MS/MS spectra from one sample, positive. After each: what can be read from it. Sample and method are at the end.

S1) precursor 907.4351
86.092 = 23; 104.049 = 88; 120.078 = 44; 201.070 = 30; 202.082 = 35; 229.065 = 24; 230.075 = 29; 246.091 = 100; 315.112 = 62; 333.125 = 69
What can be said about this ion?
Low-mass fragments fit 104.049 C7H6N+. Retention time: 5.4 min.

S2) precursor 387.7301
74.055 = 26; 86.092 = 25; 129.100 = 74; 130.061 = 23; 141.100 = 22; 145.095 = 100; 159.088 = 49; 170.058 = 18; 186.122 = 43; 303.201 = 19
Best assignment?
Unassigned. Retention time: 3.9 min.

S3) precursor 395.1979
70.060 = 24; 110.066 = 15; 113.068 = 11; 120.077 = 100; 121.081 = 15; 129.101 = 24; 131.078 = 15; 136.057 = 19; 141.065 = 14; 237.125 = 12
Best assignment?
C23H27N2O4+; most likely C23H26N2O4 as [M+H]+. No structure assigned. Retention time: 2.7 min.

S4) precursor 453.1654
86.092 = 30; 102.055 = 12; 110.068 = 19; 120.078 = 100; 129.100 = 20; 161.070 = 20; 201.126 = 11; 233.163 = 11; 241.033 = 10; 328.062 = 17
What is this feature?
Low-mass fragments fit 102.055 C4H8NO2+. Retention time: 3.8 min.

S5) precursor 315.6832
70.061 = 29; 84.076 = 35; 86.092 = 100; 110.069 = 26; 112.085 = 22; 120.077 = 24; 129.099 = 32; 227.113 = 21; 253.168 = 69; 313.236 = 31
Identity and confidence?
No confident match or formula. Retention time: 3.0 min.

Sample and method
Source: Homo sapiens
MS platform: maXis
Run details: extract: ethyl acetate and methanol; clinical group: cystic fibrosis; method: Bruker maXis Impact II, C18 reversed-phase LC-MS/MS; material: sputum
Project: Longitudinal CF Sputum Samples
Keywords: Cystic Fibrosis
